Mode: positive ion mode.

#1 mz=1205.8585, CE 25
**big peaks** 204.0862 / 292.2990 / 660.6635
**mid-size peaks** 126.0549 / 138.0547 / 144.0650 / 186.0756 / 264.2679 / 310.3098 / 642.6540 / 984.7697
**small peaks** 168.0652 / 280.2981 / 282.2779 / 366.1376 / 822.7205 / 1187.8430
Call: Likely formula C64H120N2O18 ([M+H]+, ion C64H121N2O18+). Estimated probability 0.94. Elutes at 14.3 min.
Structure candidates for C64H120N2O18 [M+H]+, most likely first: GA2 d20:1/24:0, CCCCCCCCCCCCCCCC=CC(O)C(COC1OC(CO)C(OC2OC(CO)C(OC3OC(CO)C(O)C(O)C3NC(C)=O)C(O)C2O)C(O)C1O)NC(=O)CCCCCCCCCCCCCCCCCCCCCCC: 0.11; GA2 d18:1/26:0, CCCCCCCCCCCCCC=CC(O)C(COC1OC(CO)C(OC2OC(CO)C(OC3OC(CO)C(O)C(O)C3NC(C)=O)C(O)C2O)C(O)C1O)NC(=O)CCCCCCCCCCCCCCCCCCCCCCCCC: 0.03; something else: 0.86
Annotated peaks: 984.7697 = C56H106NO12+; 822.7205 = C50H96NO7+; 310.3098 = C20H40NO+; 292.2990 = C20H38N+; 264.2679 = C18H34N+; 204.0862 = C8H14NO5+; 186.0756 = C8H12NO4+; 168.0652 = C8H10NO3+; 144.0650 = C6H10NO3+; 138.0547 = C7H8NO2+; 126.0549 = C6H8NO2+

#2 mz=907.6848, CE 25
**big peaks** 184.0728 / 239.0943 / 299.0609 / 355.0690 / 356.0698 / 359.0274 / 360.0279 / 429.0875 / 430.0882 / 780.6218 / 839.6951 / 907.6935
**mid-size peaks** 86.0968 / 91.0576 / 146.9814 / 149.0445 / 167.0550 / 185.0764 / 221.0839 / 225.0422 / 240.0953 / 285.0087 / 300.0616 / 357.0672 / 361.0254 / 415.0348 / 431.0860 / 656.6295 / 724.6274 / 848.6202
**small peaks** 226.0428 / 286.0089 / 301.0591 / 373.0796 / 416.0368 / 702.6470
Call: Reads as siloxane background ion. Estimated probability 0.95. The spectrum may be mixed. Elutes at 14.3 min.

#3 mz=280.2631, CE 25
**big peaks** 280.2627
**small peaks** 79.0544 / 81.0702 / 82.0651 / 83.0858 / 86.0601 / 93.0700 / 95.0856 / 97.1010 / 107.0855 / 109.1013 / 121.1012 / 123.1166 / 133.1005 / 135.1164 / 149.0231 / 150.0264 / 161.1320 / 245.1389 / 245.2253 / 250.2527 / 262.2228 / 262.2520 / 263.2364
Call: Composition C18H34NO+; not identified further. Estimated probability 1.00. Elutes at 14.3 min.
Annotated peaks: 280.2627 = precursor; 263.2364 = C18H31O+ loss of NH3; 250.2527 = C17H32N+ loss of CH2O; 135.1164 = C10H15+; 133.1005 = C10H13+; 123.1166 = C9H15+; 121.1012 = C9H13+; 109.1013 = C8H13+; 107.0855 = C8H11+; 97.1010 = C7H13+; 95.0856 = C7H11+; 93.0700 = C7H9+; 86.0601 = C4H8NO+; 83.0858 = C6H11+; 82.0651 = C5H8N+; 81.0702 = C6H9+; 79.0544 = C6H7+

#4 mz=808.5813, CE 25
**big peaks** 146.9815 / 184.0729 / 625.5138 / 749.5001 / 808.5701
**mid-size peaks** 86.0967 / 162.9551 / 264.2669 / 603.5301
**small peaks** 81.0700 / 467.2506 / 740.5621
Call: Likely formula C44H84NO8P ([M+Na]+, ion C44H84NNaO8P+). Class: Glycerophospholipids. Estimated probability 0.71. Elutes at 14.3 min.
Annotated peaks: 264.2669 = C16H35NNa+; 146.9815 = C2H5NaO4P+; 86.0967 = C5H12N+; 81.0700 = C6H9+

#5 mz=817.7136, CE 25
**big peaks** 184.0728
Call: Likely formula C47H97N2O6P ([M+H]+, ion C47H98N2O6P+). Class: Sphingolipids. Estimated probability 0.89. Elutes at 14.2 min.
Annotated peaks: 184.0728 = C5H15NO4P+

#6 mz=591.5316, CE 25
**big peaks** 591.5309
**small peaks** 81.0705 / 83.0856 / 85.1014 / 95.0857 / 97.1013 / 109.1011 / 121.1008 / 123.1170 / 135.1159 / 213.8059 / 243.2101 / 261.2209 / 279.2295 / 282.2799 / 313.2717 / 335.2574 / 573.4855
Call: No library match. Formula: undetermined. Fragments with one fitting formula: 123.1170 C9H15+, 121.1008 C9H13+, 109.1011 C8H13+, 97.1013 C7H13+, 95.0857 C7H11+, 85.1014 C6H13+, 83.0856 C6H11+. Elutes at 14.3 min.

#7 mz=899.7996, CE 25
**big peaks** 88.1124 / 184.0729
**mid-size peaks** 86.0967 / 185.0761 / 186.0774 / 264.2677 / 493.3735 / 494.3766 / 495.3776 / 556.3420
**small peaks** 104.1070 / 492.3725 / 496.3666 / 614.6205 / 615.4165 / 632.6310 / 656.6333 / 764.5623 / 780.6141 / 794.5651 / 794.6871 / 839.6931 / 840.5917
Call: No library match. Formula: undetermined. Fragments with one fitting formula: 88.1124 C5H14N+, 86.0967 C5H12N+. Elutes at 14.2 min.

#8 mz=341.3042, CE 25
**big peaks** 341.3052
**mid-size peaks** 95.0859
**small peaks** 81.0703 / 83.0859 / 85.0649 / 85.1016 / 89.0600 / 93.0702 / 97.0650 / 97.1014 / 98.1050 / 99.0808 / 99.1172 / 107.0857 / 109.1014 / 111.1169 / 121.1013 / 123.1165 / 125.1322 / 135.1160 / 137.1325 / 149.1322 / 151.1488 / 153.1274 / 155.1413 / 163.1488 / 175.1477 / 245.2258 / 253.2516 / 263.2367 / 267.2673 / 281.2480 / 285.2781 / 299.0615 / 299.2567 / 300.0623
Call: Likely the lipid MG 18:0 (C21H42O4, [M+H-H2O]+). Estimated probability 0.80. Elutes at 14.2 min.
Annotated peaks: 341.3052 = precursor; 285.2781 = C18H37O2+ loss of C3H4O; 281.2480 = C18H33O2+ loss of C3H8O; 263.2367 = C18H31O+ loss of C3H10O2; 245.2258 = C18H29+ loss of C3H12O3; 175.1477 = C13H19+; 163.1488 = C12H19+; 153.1274 = C10H17O+; 151.1488 = C11H19+; 149.1322 = C11H17+; 137.1325 = C10H17+; 135.1160 = C10H15+; 125.1322 = C9H17+; 123.1165 = C9H15+; 121.1013 = C9H13+; 111.1169 = C8H15+; 109.1014 = C8H13+; 107.0857 = C8H11+; 99.1172 = C7H15+; 99.0808 = C6H11O+; 97.1014 = C7H13+; 97.0650 = C6H9O+; 95.0859 = C7H11+; 93.0702 = C7H9+; 85.1016 = C6H13+; 85.0649 = C5H9O+; 83.0859 = C6H11+; 81.0703 = C6H9+

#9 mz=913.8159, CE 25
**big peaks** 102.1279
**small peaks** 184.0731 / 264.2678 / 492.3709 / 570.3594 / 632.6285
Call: Likely formula C54H105NO8 ([M+NH4]+, ion C54H109N2O8+). Estimated probability 0.76. Elutes at 14.2 min.
Annotated peaks: 264.2678 = C18H34N+; 102.1279 = C6H16N+

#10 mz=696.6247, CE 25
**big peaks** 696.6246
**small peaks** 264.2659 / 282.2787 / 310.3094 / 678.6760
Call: Composition C44H83NNaO3+; not identified further. Another ion of the same compound would help confirm this. Elutes at 14.2 min.

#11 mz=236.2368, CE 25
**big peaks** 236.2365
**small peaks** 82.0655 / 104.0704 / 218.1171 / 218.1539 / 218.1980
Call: Ion formula probably C16H30N+. Elutes at 14.2 min.

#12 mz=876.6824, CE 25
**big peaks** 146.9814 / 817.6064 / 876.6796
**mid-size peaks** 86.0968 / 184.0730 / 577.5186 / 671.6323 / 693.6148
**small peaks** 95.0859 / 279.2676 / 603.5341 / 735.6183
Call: Likely formula C50H96NO7P ([M+Na]+, ion C50H96NNaO7P+). Class: Glycerophospholipids. Estimated probability 0.73. Elutes at 14.2 min.
Annotated peaks: 876.6796 = precursor; 817.6064 = C47H87NaO7P+ loss of C3H9N; 279.2676 = C19H35O+; 146.9814 = C2H5NaO4P+; 95.0859 = C7H11+; 86.0968 = C5H12N+

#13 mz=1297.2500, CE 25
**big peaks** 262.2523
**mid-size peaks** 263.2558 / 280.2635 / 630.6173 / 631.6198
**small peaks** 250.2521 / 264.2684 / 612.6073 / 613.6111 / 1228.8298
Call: Ion formula probably C84H163N2O6+. What was isolated is the M+1 isotope of that ion. Estimated probability 0.88. Elutes at 14.3 min.

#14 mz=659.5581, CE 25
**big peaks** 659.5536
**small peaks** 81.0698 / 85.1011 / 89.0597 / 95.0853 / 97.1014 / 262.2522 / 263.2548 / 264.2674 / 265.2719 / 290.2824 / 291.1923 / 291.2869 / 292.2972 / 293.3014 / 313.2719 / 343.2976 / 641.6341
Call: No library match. Formula: undetermined. Fragments with one fitting formula: 97.1014 C7H13+, 95.0853 C7H11+, 89.0597 C4H9O2+, 85.1011 C6H13+, 81.0698 C6H9+. Elutes at 14.3 min.

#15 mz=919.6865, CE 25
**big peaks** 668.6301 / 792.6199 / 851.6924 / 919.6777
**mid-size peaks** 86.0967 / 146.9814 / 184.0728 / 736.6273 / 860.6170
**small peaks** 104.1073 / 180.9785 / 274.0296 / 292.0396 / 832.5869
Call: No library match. Formula: undetermined. Mass differences fit C3H9N to 860.6170. Fragments with one fitting formula: 86.0967 C5H12N+. Elutes at 14.3 min.

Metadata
Sample origin: Homo sapiens
Mass spectrometer: ABI Sciex 6600 TripleTOF
Run details: genotype: circLARP2 knockout; strain: PLC/PRF/5 (PLC) hepatocellular carcinoma cell line; material: Cultured cells; chromatography: HILIC; ACQUITY UPLC BEH Amide (100 x 2.1mm,1.7um)
Dataset: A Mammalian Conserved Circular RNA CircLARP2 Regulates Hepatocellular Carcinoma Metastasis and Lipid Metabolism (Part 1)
